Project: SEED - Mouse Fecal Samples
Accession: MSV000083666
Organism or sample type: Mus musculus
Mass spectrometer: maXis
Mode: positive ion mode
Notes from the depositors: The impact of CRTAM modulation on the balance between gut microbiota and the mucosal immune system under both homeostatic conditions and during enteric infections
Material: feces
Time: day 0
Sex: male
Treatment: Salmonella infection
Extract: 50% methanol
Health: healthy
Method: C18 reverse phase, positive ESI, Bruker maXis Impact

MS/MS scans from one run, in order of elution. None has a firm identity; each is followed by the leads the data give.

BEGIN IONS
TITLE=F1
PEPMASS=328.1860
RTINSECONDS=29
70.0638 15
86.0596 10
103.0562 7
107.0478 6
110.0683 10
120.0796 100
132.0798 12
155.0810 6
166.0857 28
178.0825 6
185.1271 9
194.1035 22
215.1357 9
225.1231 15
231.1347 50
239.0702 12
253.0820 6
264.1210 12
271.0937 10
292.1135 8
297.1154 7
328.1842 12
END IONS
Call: Tentative composition C15H26N3O5+. The call may need more than this one scan.
Assigned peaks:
328.1842 = C15H26N3O5+ (precursor)
264.1210 = C14H18NO4+ (CH8N2O lost)
231.1347 = C13H17N3O+•
225.1231 = C11H17N2O3+ (C4H9NO2 lost)
194.1035 = C10H14N2O2+•
185.1271 = C9H17N2O2+ (C6H9NO3 lost)
166.0857 = C9H12NO2+ (C6H14N2O3 lost)
155.0810 = C7H11N2O2+ (C8H15NO3 lost)
132.0798 = C9H10N+ (C6H16N2O5 lost)
120.0796 = C8H10N+
107.0478 = C7H7O+
86.0596 = C4H8NO+
70.0638 = C4H8N+

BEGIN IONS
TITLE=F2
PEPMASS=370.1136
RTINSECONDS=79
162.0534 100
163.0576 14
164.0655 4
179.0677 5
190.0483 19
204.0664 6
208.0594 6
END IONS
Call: Tentative composition C16H20NO9+.
Assigned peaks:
208.0594 = C10H10NO4+ (C6H10O5 lost)
190.0483 = C10H8NO3+ (C6H12O6 lost)
162.0534 = C9H8NO2+

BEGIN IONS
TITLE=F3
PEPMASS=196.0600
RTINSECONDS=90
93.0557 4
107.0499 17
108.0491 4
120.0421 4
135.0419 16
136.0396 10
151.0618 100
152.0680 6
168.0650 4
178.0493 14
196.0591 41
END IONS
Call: Mass differences fit H2O to 178.0493. Candidate ion formulas, none certain: C9H10NO4+ 0.91. If right, neutral C9H9NO4, [M+H]+. Under C9H10NO4+: fragment formulas: 178.0493 C9H8NO3+, 168.0650 C8H10NO3+. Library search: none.

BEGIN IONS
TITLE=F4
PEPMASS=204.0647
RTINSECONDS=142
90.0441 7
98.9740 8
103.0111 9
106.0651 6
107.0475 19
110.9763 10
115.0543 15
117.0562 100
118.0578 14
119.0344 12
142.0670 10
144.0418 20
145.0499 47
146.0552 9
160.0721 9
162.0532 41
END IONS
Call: Tentative composition C11H10NO3+.
Assigned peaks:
162.0532 = C9H8NO2+ (C2H2O lost)
117.0562 = C8H7N+•
115.0543 = C9H7+ (C2H3NO3 lost)
106.0651 = C7H8N+ (C4H2O3 lost)

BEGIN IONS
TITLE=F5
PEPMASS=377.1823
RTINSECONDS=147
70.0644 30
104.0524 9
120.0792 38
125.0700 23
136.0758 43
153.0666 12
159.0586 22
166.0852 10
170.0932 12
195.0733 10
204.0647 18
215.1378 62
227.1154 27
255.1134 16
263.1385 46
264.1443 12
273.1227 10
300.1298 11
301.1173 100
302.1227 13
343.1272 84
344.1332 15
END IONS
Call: [M+H]+ of C18H24N4O5; a weak lead is Asn-Pro-Phe, NC(=O)CC(N)C(=O)N1CCCC1C(=O)NC(Cc1ccccc1)C(=O)O or something close to it.
Possible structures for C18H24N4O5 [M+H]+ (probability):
Asn-Pro-Phe, NC(=O)CC(N)C(=O)N1CCCC1C(=O)NC(Cc1ccccc1)C(=O)O: 67%
something else: 33%
Assigned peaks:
301.1173 = C16H17N2O4+ (C2H8N2O lost)
273.1227 = C15H17N2O3+ (C3H8N2O2 lost)
263.1385 = C14H19N2O3+ (C4H6N2O2 lost)
227.1154 = C14H15N2O+ (C4H10N2O4 lost)
215.1378 = C10H19N2O3+ (C8H6N2O2 lost)
204.0647 = C11H10NO3+ (C7H15N3O2 lost)
166.0852 = C9H12NO2+
136.0758 = C8H10NO+
125.0700 = C6H9N2O+
120.0792 = C8H10N+
70.0644 = C4H8N+

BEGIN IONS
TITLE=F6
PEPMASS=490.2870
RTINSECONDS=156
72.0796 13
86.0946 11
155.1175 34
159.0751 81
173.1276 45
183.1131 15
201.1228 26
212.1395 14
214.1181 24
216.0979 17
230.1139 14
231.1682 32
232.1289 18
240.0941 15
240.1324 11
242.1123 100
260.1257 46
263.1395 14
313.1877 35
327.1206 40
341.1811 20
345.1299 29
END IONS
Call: Fragments with one fitting formula: 159.0751 C6H11N2O3+, 155.1175 C8H15N2O+, 72.0796 C4H10N+. No confident formula. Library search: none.

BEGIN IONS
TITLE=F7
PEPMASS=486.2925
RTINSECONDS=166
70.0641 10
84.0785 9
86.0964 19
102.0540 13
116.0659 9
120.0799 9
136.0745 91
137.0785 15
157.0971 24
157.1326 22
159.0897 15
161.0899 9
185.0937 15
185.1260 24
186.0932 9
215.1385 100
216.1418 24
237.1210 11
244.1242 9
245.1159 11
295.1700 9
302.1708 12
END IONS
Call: C22H40N5O7+; most likely C22H39N5O7 as [M+H]+. No structure assigned. Class: Polypeptides. A better scan would help confirm this.
Assigned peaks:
245.1159 = C15H17O3+
244.1242 = C5H18N5O6+
215.1385 = C10H19N2O3+
185.0937 = C11H11N3+•
157.1326 = C8H17N2O+
157.0971 = C7H13N2O2+
136.0745 = C8H10NO+
120.0799 = C8H10N+
102.0540 = C4H8NO2+
86.0964 = C5H12N+
70.0641 = C4H8N+

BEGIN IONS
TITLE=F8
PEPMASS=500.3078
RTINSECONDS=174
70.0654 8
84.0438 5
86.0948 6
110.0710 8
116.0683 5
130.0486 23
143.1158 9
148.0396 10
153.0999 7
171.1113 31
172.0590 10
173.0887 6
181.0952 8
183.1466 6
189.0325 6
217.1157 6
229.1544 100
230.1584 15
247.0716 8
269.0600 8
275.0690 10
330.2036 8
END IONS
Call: Fragments with one fitting formula: 130.0486 C5H8NO3+, 84.0438 C4H6NO+, 70.0654 C4H8N+. No confident formula. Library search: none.

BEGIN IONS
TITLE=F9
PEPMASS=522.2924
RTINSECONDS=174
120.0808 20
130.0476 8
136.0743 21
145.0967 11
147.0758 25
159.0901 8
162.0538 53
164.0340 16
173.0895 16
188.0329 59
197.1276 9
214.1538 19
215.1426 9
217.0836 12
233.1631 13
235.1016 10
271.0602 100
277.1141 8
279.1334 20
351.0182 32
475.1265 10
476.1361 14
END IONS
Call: Fragments with one fitting formula: 159.0901 C10H11N2+, 120.0808 C8H10N+. No confident formula. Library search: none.

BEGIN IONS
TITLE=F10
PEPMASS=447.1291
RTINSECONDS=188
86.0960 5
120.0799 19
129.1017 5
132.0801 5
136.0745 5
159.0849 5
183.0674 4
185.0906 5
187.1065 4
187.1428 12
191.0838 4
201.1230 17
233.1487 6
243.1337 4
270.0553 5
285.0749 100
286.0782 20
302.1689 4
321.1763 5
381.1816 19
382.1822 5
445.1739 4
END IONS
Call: Mass differences fit C6H10O5 to 285.0749. Fragments with one fitting formula: 132.0801 C9H10N+, 129.1017 C6H13N2O+, 120.0799 C8H10N+, 86.0960 C5H12N+. No confident formula. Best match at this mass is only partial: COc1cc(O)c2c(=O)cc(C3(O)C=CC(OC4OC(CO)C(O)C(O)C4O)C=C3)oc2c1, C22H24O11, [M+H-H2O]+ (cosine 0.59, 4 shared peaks).

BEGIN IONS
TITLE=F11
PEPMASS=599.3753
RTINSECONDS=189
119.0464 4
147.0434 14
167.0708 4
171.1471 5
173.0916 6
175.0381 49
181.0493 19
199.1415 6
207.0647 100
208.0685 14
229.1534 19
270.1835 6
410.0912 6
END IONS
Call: C28H51N6O8+; most likely C28H50N6O8 as [M+H]+. No structure assigned. A better scan would help confirm this.
Assigned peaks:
270.1835 = C18H24NO+
229.1534 = C11H21N2O3+
175.0381 = C10H7O3+
173.0916 = C7H13N2O3+
147.0434 = C9H7O2+

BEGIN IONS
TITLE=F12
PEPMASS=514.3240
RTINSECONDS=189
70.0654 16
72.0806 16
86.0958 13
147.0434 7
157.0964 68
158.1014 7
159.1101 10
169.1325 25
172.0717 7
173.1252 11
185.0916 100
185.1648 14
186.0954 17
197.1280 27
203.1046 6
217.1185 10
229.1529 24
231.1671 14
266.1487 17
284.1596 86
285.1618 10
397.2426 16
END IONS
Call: Tentative composition C24H44N5O7+.
Possible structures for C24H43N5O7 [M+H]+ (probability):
CCC(C)C(NC(=O)C(NC(=O)C1CCCN1C(=O)C(N)CO)C(C)C)C(=O)NC(C(=O)O)C(C)C (in silico): 12%
something else: 88%
Assigned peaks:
397.2426 = C19H33N4O5+ (C5H11NO2 lost)
284.1596 = C13H22N3O4+
266.1487 = C13H20N3O3+
229.1529 = C11H21N2O3+
203.1046 = C13H15O2+
197.1280 = C10H17N2O2+
185.1648 = C10H21N2O+
185.0916 = C8H13N2O3+
169.1325 = C9H17N2O+
157.0964 = C7H13N2O2+
147.0434 = C9H7O2+
86.0958 = C5H12N+
72.0806 = C4H10N+
70.0654 = C4H8N+

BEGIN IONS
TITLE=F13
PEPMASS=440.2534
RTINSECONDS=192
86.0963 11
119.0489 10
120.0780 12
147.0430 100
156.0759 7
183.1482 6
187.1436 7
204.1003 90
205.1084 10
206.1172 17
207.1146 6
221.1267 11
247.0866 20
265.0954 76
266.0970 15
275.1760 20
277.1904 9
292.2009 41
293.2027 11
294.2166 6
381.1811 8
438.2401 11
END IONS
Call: C25H34N3O4+; most likely C25H33N3O4 as [M+H]+. No structure assigned.
Possible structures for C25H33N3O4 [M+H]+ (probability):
O=C(C=Cc1ccc(O)cc1)NCCCNCCCCNC(=O)CCc1ccc(O)cc1 (in silico): 12%
O=C(C=Cc1ccc(O)cc1)NCCCCNCCCNC(=O)CCc1ccc(O)cc1 (in silico): 4%
something else: 84%
Assigned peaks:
294.2166 = C16H28N3O2+ (C9H6O2 lost)
292.2009 = C16H26N3O2+ (C9H8O2 lost)
277.1904 = C16H25N2O2+ (C9H9NO2 lost)
265.0954 = C16H13N2O2+ (C9H21NO2 lost)
221.1267 = C12H17N2O2+
207.1146 = C16H15+
206.1172 = C12H16NO2+
205.1084 = C12H15NO2+•
204.1003 = C12H14NO2+
187.1436 = C9H19N2O2+
183.1482 = C10H19N2O+
156.0759 = C6H10N3O2+
147.0430 = C9H7O2+
119.0489 = C8H7O+
86.0963 = C5H12N+

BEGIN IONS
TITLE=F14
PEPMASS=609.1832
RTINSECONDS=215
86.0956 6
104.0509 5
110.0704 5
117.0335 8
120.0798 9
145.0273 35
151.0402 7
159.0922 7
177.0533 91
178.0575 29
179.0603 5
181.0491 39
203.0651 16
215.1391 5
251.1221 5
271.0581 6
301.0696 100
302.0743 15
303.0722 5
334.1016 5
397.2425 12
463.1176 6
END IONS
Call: Fragments with one fitting formula: 120.0798 C8H10N+, 110.0704 C5H8N3+, 86.0956 C5H12N+. No confident formula. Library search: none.

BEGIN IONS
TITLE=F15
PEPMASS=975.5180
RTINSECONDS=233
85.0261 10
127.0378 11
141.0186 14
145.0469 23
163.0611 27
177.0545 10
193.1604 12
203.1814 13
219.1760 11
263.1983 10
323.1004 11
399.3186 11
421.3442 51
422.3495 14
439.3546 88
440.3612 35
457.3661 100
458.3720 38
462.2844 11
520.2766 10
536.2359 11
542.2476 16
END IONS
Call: C48H79O20+; most likely C48H78O20 as [M+H]+. No structure assigned.
Assigned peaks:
457.3661 = C30H49O3+
440.3612 = C30H48O2+•
439.3546 = C30H47O2+
421.3442 = C30H45O+
263.1983 = C17H27O2+
177.0545 = C10H9O3+
127.0378 = C6H7O3+
